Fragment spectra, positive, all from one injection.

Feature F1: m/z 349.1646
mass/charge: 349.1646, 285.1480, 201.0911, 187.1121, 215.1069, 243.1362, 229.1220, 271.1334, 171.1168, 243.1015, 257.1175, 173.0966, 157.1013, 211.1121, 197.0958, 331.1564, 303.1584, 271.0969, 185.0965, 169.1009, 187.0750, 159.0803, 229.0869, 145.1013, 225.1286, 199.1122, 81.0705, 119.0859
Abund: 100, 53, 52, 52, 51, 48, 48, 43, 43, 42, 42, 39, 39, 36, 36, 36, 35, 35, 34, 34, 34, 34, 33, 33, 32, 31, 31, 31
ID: Likely formula C19H24O6 ([M+H]+, ion C19H25O6+). Retention time: 5.2 min.
Peak formulas, by exact mass: 81.0705 C6H9+ | 119.0859 C9H11+ | 145.1013 C11H13+ | 157.1013 C12H13+ | 159.0803 C11H11O+ | 169.1009 C13H13+ | 171.1168 C13H15+ | 173.0966 C12H13O+ | 185.0965 C13H13O+ | 187.0750 C12H11O2+ | 187.1121 C13H15O+ | 197.0958 C14H13O+ | 199.1122 C14H15O+ | 201.0911 C13H13O2+ | 211.1121 C15H15O+ | 215.1069 C14H15O2+ | 225.1286 C16H17O+ | 229.0869 C14H13O3+ | 229.1220 C15H17O2+ | 243.1015 C15H15O3+ | 257.1175 C16H17O3+ (loss of C3H8O3) | 271.0969 C16H15O4+ (loss of C3H10O2) | 271.1334 C17H19O3+ (loss of C2H6O3) | 349.1646 C19H25O6+ (precursor)

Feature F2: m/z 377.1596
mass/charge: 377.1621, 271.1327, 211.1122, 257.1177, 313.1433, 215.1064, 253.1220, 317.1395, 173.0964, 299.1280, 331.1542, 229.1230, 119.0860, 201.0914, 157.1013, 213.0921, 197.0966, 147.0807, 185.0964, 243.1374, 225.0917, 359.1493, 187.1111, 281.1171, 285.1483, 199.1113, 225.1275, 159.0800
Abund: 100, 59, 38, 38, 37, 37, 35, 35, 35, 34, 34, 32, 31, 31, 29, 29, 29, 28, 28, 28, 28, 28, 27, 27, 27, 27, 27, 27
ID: Likely formula C20H24O7 ([M+H]+, ion C20H25O7+). Retention time: 5.2 min.
Peak formulas, by exact mass: 119.0860 C9H11+ | 147.0807 C10H11O+ | 157.1013 C12H13+ | 159.0800 C11H11O+ | 173.0964 C12H13O+ | 185.0964 C13H13O+ | 197.0966 C14H13O+ | 199.1113 C14H15O+ | 201.0914 C13H13O2+ | 211.1122 C15H15O+ | 213.0921 C14H13O2+ | 215.1064 C14H15O2+ | 225.0917 C15H13O2+ | 225.1275 C16H17O+ | 229.1230 C15H17O2+ | 253.1220 C17H17O2+ | 257.1177 C16H17O3+ | 271.1327 C17H19O3+ | 281.1171 C18H17O3+ (loss of C2H8O4) | 285.1483 C18H21O3+ (loss of C2H4O4) | 299.1280 C18H19O4+ (loss of C2H6O3) | 313.1433 C19H21O4+ (loss of CH2O2 + H2O) | 317.1395 C18H21O5+ (loss of C2H4O2) | 331.1542 C19H23O5+ (loss of CH2O2) | 359.1493 C20H23O6+ (loss of H2O) | 377.1621 C20H25O7+ (precursor)

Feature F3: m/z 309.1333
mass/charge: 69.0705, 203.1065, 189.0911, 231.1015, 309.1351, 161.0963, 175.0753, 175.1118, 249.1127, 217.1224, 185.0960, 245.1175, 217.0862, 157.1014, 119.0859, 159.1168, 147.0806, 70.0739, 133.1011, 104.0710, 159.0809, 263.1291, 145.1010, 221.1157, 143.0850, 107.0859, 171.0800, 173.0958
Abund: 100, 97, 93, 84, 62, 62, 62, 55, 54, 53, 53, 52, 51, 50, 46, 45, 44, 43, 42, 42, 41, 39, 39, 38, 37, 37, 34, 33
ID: Likely formula C16H20O6 ([M+H]+, ion C16H21O6+). Retention time: 5.3 min.
Peak formulas, by exact mass: 69.0705 C5H9+ | 107.0859 C8H11+ | 119.0859 C9H11+ | 133.1011 C10H13+ | 143.0850 C11H11+ | 145.1010 C11H13+ | 147.0806 C10H11O+ | 157.1014 C12H13+ | 159.0809 C11H11O+ | 159.1168 C12H15+ | 161.0963 C11H13O+ | 171.0800 C12H11O+ | 173.0958 C12H13O+ | 175.0753 C11H11O2+ | 175.1118 C12H15O+ | 185.0960 C13H13O+ | 189.0911 C12H13O2+ | 203.1065 C13H15O2+ | 217.0862 C13H13O3+ (loss of C3H8O3) | 217.1224 C14H17O2+ (loss of C2H4O4) | 231.1015 C14H15O3+ (loss of C2H6O3) | 245.1175 C15H17O3+ (loss of CH2O2 + H2O) | 249.1127 C14H17O4+ (loss of C2H4O2) | 263.1291 C15H19O4+ (loss of CH2O2) | 309.1351 C16H21O6+ (precursor)

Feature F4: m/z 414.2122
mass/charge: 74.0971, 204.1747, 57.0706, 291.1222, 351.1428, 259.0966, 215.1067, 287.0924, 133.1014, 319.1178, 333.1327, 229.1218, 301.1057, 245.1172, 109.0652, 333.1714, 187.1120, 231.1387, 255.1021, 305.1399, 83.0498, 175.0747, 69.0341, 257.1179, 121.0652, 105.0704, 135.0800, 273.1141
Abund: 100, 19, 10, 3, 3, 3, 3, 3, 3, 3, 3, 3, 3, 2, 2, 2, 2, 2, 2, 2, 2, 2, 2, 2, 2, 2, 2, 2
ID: Candidate ion formulas, none certain: C20H32NO8+ (60% of fragment height). Assuming C20H32NO8+: assigned ions: 204.1747 C14H22N+, 57.0706 C4H9+. Retention time: 5.3 min.

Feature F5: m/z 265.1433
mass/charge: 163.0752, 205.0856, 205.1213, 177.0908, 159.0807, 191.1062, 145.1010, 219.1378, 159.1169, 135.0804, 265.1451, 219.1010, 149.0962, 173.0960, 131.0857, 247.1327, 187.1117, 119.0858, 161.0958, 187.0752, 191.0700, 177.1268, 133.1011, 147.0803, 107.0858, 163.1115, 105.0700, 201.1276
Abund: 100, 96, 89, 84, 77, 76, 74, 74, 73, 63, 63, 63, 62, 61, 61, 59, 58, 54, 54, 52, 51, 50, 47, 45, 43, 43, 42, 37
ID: Likely formula C15H20O4 ([M+H]+, ion C15H21O4+). Retention time: 5.3 min.
Peak formulas, by exact mass: 105.0700 C8H9+ | 107.0858 C8H11+ | 119.0858 C9H11+ | 131.0857 C10H11+ | 133.1011 C10H13+ | 135.0804 C9H11O+ | 145.1010 C11H13+ | 147.0803 C10H11O+ | 149.0962 C10H13O+ | 159.0807 C11H11O+ | 159.1169 C12H15+ | 161.0958 C11H13O+ | 163.0752 C10H11O2+ | 163.1115 C11H15O+ | 173.0960 C12H13O+ (loss of C3H8O3) | 177.0908 C11H13O2+ (loss of C4H8O2) | 177.1268 C12H17O+ (loss of C3H4O3) | 187.0752 C12H11O2+ (loss of C3H10O2) | 187.1117 C13H15O+ (loss of C2H6O3) | 191.0700 C11H11O3+ (loss of C4H10O) | 191.1062 C12H15O2+ (loss of C3H6O2) | 201.1276 C14H17O+ (loss of CH2O2 + H2O) | 205.0856 C12H13O3+ (loss of C3H8O) | 219.1378 C14H19O2+ (loss of CH2O2) | 247.1327 C15H19O3+ (loss of H2O) | 265.1451 C15H21O4+ (precursor)

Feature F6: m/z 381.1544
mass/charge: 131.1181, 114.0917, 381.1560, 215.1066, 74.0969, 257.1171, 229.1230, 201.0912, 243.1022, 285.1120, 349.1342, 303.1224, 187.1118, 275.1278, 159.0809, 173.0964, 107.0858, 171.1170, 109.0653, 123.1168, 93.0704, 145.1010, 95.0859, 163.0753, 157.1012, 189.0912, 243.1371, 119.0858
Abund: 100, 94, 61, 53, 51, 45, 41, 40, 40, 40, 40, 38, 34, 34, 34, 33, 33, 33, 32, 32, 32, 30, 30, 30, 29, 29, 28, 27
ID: Likely formula C19H24O8 ([M+H]+, ion C19H25O8+). Retention time: 5.3 min.
Peak formulas, by exact mass: 93.0704 C7H9+ | 95.0859 C7H11+ | 107.0858 C8H11+ | 109.0653 C7H9O+ | 119.0858 C9H11+ | 123.1168 C9H15+ | 145.1010 C11H13+ | 157.1012 C12H13+ | 159.0809 C11H11O+ | 163.0753 C10H11O2+ | 171.1170 C13H15+ | 173.0964 C12H13O+ | 187.1118 C13H15O+ | 189.0912 C12H13O2+ | 201.0912 C13H13O2+ | 215.1066 C14H15O2+ | 229.1230 C15H17O2+ | 243.1022 C15H15O3+ | 257.1171 C16H17O3+ | 275.1278 C16H19O4+ | 285.1120 C17H17O4+ (loss of C2H8O4) | 303.1224 C17H19O5+ (loss of C2H6O3) | 381.1560 C19H25O8+ (precursor)

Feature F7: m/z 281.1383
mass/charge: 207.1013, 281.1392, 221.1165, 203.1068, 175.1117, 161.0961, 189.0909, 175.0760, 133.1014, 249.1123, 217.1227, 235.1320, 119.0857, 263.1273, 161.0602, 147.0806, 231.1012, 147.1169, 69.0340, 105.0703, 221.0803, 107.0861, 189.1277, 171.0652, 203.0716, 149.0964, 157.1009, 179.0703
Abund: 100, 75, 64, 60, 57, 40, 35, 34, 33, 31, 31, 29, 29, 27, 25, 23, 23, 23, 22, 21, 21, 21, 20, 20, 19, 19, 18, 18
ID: Likely formula C15H20O5 ([M+H]+, ion C15H21O5+). Retention time: 5.4 min.
Peak formulas, by exact mass: 69.0340 C4H5O+ | 105.0703 C8H9+ | 107.0861 C8H11+ | 119.0857 C9H11+ | 133.1014 C10H13+ | 147.0806 C10H11O+ | 147.1169 C11H15+ | 149.0964 C10H13O+ | 157.1009 C12H13+ | 161.0602 C10H9O2+ | 161.0961 C11H13O+ | 171.0652 C8H11O4+ | 175.0760 C11H11O2+ | 175.1117 C12H15O+ | 179.0703 C10H11O3+ | 189.0909 C12H13O2+ (loss of C3H8O3) | 189.1277 C13H17O+ (loss of C2H4O4) | 203.0716 C12H11O3+ (loss of C3H10O2) | 203.1068 C13H15O2+ (loss of C2H6O3) | 207.1013 C12H15O3+ (loss of C3H6O2) | 217.1227 C14H17O2+ (loss of CH2O2 + H2O) | 231.1012 C14H15O3+ (loss of CH6O2) | 249.1123 C14H17O4+ (loss of CH4O) | 263.1273 C15H19O4+ (loss of H2O) | 281.1392 C15H21O5+ (precursor)

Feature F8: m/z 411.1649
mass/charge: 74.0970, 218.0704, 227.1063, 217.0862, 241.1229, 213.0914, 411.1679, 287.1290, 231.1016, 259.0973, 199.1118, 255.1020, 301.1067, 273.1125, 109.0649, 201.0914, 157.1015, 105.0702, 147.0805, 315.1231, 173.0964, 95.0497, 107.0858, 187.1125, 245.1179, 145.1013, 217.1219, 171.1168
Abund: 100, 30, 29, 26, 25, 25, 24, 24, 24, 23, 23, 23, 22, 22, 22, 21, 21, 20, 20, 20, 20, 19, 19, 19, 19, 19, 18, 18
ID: Best ion formula, uncertain: C20H27O9+. Retention time: 5.4 min.
Peak formulas, by exact mass: 95.0497 C6H7O+ | 105.0702 C8H9+ | 107.0858 C8H11+ | 109.0649 C7H9O+ | 145.1013 C11H13+ | 147.0805 C10H11O+ | 157.1015 C12H13+ | 171.1168 C13H15+ | 173.0964 C12H13O+ | 187.1125 C13H15O+ | 199.1118 C14H15O+ | 201.0914 C13H13O2+ | 213.0914 C14H13O2+ | 217.0862 C13H13O3+ | 217.1219 C14H17O2+ | 227.1063 C15H15O2+ | 231.1016 C14H15O3+ | 241.1229 C16H17O2+ | 245.1179 C15H17O3+ | 259.0973 C15H15O4+ | 273.1125 C16H17O4+ | 287.1290 C17H19O4+ | 301.1067 C17H17O5+ | 315.1231 C18H19O5+ (loss of C2H8O4) | 411.1679 C20H27O9+ (precursor)

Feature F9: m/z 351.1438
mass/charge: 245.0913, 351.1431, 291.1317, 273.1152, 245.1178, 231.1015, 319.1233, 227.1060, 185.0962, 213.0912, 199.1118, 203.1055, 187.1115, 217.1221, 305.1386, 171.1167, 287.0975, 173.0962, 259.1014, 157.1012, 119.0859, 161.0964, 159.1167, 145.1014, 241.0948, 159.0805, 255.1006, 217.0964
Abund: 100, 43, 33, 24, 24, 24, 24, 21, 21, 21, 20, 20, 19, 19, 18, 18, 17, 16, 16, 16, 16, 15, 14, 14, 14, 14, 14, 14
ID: Likely formula C18H22O7 ([M+H]+, ion C18H23O7+). Retention time: 5.4 min.
Peak formulas, by exact mass: 119.0859 C9H11+ | 145.1014 C11H13+ | 157.1012 C12H13+ | 159.0805 C11H11O+ | 159.1167 C12H15+ | 161.0964 C11H13O+ | 171.1167 C13H15+ | 173.0962 C12H13O+ | 185.0962 C13H13O+ | 187.1115 C13H15O+ | 199.1118 C14H15O+ | 213.0912 C14H13O2+ | 217.1221 C14H17O2+ | 231.1015 C14H15O3+ | 245.1178 C15H17O3+ | 305.1386 C17H21O5+ (loss of CH2O2) | 351.1431 C18H23O7+ (precursor)

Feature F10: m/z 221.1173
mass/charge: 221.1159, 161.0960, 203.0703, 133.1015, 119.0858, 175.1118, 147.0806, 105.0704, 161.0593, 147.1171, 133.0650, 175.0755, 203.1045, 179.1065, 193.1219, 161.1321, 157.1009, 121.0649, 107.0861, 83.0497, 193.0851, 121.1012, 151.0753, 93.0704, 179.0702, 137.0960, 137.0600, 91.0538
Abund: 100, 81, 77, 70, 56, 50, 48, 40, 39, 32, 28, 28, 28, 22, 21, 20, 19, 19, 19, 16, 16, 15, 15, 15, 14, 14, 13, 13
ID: Precursor loses CH2O2 to 175.1118, C2H6O to 175.0755, C2H4O2 to 161.0960, C2H2O3 to 147.1171. Low-mass fragments fit 161.0960 C11H13O+, 147.1171 C11H15+, 137.0960 C9H13O+, 137.0600 C8H9O2+, 133.1015 C10H13+, 121.1012 C9H13+, 121.0649 C8H9O+, 119.0858 C9H11+, 107.0861 C8H11+, 105.0704 C8H9+, 93.0704 C7H9+, 83.0497 C5H7O+. Retention time: 5.5 min.

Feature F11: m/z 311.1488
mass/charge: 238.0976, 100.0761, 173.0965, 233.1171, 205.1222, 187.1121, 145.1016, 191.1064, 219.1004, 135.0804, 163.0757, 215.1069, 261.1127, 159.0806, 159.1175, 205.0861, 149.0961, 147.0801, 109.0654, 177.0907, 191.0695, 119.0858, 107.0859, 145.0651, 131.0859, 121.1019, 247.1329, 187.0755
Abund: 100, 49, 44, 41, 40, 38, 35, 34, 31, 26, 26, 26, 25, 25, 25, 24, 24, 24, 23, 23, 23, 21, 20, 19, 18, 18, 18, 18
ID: Likely formula C16H22O6 ([M+H]+, ion C16H23O6+). A better scan would help confirm this. Retention time: 5.5 min.
Peak formulas, by exact mass: 107.0859 C8H11+ | 109.0654 C7H9O+ | 119.0858 C9H11+ | 121.1019 C9H13+ | 131.0859 C10H11+ | 135.0804 C9H11O+ | 145.0651 C10H9O+ | 145.1016 C11H13+ | 147.0801 C10H11O+ | 149.0961 C10H13O+ | 159.0806 C11H11O+ | 159.1175 C12H15+ | 163.0757 C10H11O2+ | 173.0965 C12H13O+ | 177.0907 C11H13O2+ | 187.1121 C13H15O+ | 191.1064 C12H15O2+ | 205.0861 C12H13O3+ | 205.1222 C13H17O2+ | 215.1069 C14H15O2+ (loss of C2H8O4) | 233.1171 C14H17O3+ (loss of C2H6O3) | 247.1329 C15H19O3+ (loss of CH2O2 + H2O) | 261.1127 C15H17O4+ (loss of CH6O2)

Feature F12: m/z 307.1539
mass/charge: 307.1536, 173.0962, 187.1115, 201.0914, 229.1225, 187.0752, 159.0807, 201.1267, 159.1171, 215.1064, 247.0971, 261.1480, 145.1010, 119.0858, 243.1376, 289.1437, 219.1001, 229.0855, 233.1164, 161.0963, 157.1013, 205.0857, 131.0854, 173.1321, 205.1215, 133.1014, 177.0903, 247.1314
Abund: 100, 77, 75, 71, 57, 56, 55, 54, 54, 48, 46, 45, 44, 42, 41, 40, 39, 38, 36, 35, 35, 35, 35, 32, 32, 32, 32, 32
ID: Likely formula C17H22O5 ([M+H]+, ion C17H23O5+). Retention time: 5.5 min.
Peak formulas, by exact mass: 119.0858 C9H11+ | 131.0854 C10H11+ | 133.1014 C10H13+ | 145.1010 C11H13+ | 157.1013 C12H13+ | 159.0807 C11H11O+ | 159.1171 C12H15+ | 161.0963 C11H13O+ | 173.0962 C12H13O+ | 173.1321 C13H17+ | 187.0752 C12H11O2+ | 187.1115 C13H15O+ | 201.0914 C13H13O2+ | 205.0857 C12H13O3+ | 215.1064 C14H15O2+ (loss of C3H8O3) | 229.0855 C14H13O3+ (loss of C3H10O2) | 229.1225 C15H17O2+ (loss of C2H6O3) | 243.1376 C16H19O2+ (loss of CH2O2 + H2O) | 247.0971 C14H15O4+ (loss of C3H8O) | 289.1437 C17H21O4+ (loss of H2O) | 307.1536 C17H23O5+ (precursor)

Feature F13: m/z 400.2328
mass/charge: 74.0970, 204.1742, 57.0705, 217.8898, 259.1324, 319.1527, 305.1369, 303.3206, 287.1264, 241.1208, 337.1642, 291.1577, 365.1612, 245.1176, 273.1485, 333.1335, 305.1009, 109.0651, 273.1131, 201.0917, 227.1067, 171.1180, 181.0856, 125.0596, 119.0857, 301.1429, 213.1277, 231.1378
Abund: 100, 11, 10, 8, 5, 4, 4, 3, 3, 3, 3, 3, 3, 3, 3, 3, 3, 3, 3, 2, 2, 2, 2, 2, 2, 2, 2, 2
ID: Best ion formula, uncertain: C20H34NO7+. The call may need more than this one scan. Retention time: 5.6 min.
Peak formulas, by exact mass: 57.0705 C4H9+ | 204.1742 C14H22N+

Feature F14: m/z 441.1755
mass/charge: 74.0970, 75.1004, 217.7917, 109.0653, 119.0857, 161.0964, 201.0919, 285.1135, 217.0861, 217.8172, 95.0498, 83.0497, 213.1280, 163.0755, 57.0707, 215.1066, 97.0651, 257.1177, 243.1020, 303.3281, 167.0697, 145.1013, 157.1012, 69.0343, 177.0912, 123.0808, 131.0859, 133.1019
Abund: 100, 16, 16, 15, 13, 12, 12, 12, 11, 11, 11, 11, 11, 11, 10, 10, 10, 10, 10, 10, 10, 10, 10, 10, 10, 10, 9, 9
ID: Best ion formula, uncertain: C21H29O10+. Retention time: 5.6 min.
Peak formulas, by exact mass: 57.0707 C4H9+ | 69.0343 C4H5O+ | 83.0497 C5H7O+ | 95.0498 C6H7O+ | 97.0651 C6H9O+ | 109.0653 C7H9O+ | 119.0857 C9H11+ | 123.0808 C8H11O+ | 131.0859 C10H11+ | 133.1019 C10H13+ | 145.1013 C11H13+ | 157.1012 C12H13+ | 161.0964 C11H13O+ | 163.0755 C10H11O2+ | 167.0697 C9H11O3+ | 177.0912 C11H13O2+ | 201.0919 C13H13O2+ | 213.1280 C15H17O+ | 215.1066 C14H15O2+ | 217.0861 C13H13O3+ | 243.1020 C15H15O3+ | 257.1177 C16H17O3+

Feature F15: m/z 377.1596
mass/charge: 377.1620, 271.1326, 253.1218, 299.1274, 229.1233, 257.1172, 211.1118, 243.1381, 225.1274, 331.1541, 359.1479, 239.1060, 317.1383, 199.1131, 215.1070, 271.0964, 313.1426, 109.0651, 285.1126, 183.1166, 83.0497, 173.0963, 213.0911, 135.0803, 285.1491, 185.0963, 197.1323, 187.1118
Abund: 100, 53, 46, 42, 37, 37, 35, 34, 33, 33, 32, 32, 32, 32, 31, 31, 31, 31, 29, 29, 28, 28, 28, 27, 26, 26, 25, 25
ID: Likely formula C20H24O7 ([M+H]+, ion C20H25O7+). Retention time: 5.6 min.
Peak formulas, by exact mass: 83.0497 C5H7O+ | 109.0651 C7H9O+ | 135.0803 C9H11O+ | 173.0963 C12H13O+ | 183.1166 C14H15+ | 185.0963 C13H13O+ | 187.1118 C13H15O+ | 197.1323 C15H17+ | 199.1131 C14H15O+ | 211.1118 C15H15O+ | 213.0911 C14H13O2+ | 215.1070 C14H15O2+ | 225.1274 C16H17O+ | 229.1233 C15H17O2+ | 243.1381 C16H19O2+ | 257.1172 C16H17O3+ | 271.0964 C16H15O4+ | 271.1326 C17H19O3+ | 285.1126 C17H17O4+ (loss of C3H8O3) | 285.1491 C18H21O3+ (loss of C2H4O4) | 317.1383 C18H21O5+ (loss of C2H4O2) | 331.1541 C19H23O5+ (loss of CH2O2) | 377.1620 C20H25O7+ (precursor)

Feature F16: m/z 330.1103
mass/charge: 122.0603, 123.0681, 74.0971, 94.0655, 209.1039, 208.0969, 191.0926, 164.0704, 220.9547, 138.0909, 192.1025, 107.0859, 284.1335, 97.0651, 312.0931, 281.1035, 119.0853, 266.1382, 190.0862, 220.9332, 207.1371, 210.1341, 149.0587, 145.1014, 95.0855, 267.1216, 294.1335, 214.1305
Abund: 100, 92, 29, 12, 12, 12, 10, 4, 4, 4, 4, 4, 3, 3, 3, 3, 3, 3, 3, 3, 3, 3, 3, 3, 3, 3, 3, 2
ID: Candidate ion formulas, none certain: C14H21NO6P+ (63% of fragment height). Assuming C14H21NO6P+: assigned ions: 208.0969 C11H14NO3+, 164.0704 C9H10NO2+, 138.0909 C8H12NO+, 122.0603 C7H8NO+, 94.0655 C6H8N+, 74.0971 C4H12N+. Retention time: 5.6 min.

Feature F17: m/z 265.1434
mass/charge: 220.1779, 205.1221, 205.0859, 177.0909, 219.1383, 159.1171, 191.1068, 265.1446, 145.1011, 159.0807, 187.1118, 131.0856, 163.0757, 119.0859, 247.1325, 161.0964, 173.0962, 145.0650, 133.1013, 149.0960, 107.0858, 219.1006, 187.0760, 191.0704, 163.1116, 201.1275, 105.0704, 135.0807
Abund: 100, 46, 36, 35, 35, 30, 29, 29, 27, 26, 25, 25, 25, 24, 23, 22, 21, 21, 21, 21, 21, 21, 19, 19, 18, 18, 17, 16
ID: Composition C15H21O4+; not identified further. A better scan would help confirm this. Retention time: 5.7 min.
Peak formulas, by exact mass: 105.0704 C8H9+ | 107.0858 C8H11+ | 119.0859 C9H11+ | 131.0856 C10H11+ | 133.1013 C10H13+ | 135.0807 C9H11O+ | 145.0650 C10H9O+ | 145.1011 C11H13+ | 149.0960 C10H13O+ | 159.0807 C11H11O+ | 159.1171 C12H15+ | 161.0964 C11H13O+ | 163.0757 C10H11O2+ | 163.1116 C11H15O+ | 173.0962 C12H13O+ (loss of C3H8O3) | 177.0909 C11H13O2+ (loss of C4H8O2) | 187.0760 C12H11O2+ (loss of C3H10O2) | 187.1118 C13H15O+ (loss of C2H6O3) | 191.0704 C11H11O3+ (loss of C4H10O) | 191.1068 C12H15O2+ (loss of C3H6O2) | 201.1275 C14H17O+ (loss of CH2O2 + H2O) | 205.0859 C12H13O3+ (loss of C3H8O) | 205.1221 C13H17O2+ (loss of C2H4O2) | 219.1383 C14H19O2+ (loss of CH2O2) | 247.1325 C15H19O3+ (loss of H2O) | 265.1446 C15H21O4+ (precursor)

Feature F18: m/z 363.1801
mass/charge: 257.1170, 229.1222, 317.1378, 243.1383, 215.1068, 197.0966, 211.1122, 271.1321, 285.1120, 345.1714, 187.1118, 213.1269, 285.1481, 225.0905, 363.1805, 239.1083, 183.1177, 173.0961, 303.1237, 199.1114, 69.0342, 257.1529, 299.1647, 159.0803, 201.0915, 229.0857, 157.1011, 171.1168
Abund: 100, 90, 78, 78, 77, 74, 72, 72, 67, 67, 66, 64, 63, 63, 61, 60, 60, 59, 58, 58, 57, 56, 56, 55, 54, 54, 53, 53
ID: Likely formula C20H26O6 ([M+H]+, ion C20H27O6+). Retention time: 5.7 min.
Peak formulas, by exact mass: 69.0342 C4H5O+ | 157.1011 C12H13+ | 159.0803 C11H11O+ | 171.1168 C13H15+ | 173.0961 C12H13O+ | 183.1177 C14H15+ | 187.1118 C13H15O+ | 197.0966 C14H13O+ | 199.1114 C14H15O+ | 201.0915 C13H13O2+ | 211.1122 C15H15O+ | 213.1269 C15H17O+ | 215.1068 C14H15O2+ | 229.0857 C14H13O3+ | 229.1222 C15H17O2+ | 243.1383 C16H19O2+ | 257.1170 C16H17O3+ | 285.1120 C17H17O4+ (loss of C3H10O2) | 285.1481 C18H21O3+ (loss of C2H6O3) | 299.1647 C19H23O3+ (loss of CH2O2 + H2O) | 303.1237 C17H19O5+ (loss of C3H8O) | 345.1714 C20H25O5+ (loss of H2O) | 363.1805 C20H27O6+ (precursor)

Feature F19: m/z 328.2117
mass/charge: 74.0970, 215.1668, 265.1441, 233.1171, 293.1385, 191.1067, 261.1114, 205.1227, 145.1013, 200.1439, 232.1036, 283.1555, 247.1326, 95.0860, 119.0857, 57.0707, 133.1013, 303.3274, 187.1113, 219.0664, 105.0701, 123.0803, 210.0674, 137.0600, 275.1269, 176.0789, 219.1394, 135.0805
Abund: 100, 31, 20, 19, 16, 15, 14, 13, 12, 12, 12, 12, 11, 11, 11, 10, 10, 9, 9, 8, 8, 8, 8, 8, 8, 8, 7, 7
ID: Best ion formula, uncertain: C17H30NO5+. Retention time: 5.7 min.
Peak formulas, by exact mass: 57.0707 C4H9+ | 74.0970 C4H12N+ | 95.0860 C7H11+ | 105.0701 C8H9+ | 119.0857 C9H11+ | 123.0803 C8H11O+ | 133.1013 C10H13+ | 135.0805 C9H11O+ | 137.0600 C8H9O2+ | 145.1013 C11H13+ | 200.1439 C14H18N+ | 215.1668 C15H21N+• | 233.1171 C14H17O3+ (loss of C3H13NO2) | 247.1326 C15H19O3+ (loss of C2H11NO2) | 265.1441 C15H21O4+ (loss of C2H9NO) | 283.1555 C15H23O5+ (loss of C2H7N)

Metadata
Source given for the study: environmental samples
Acquired on: Q Exactive HF
Preparation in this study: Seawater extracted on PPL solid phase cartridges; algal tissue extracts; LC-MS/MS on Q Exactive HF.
Material: seawater dissolved organic matter
Water position: Mid_water
Setting: kelp forest site 1
Extract: PPL solid phase extraction
Study: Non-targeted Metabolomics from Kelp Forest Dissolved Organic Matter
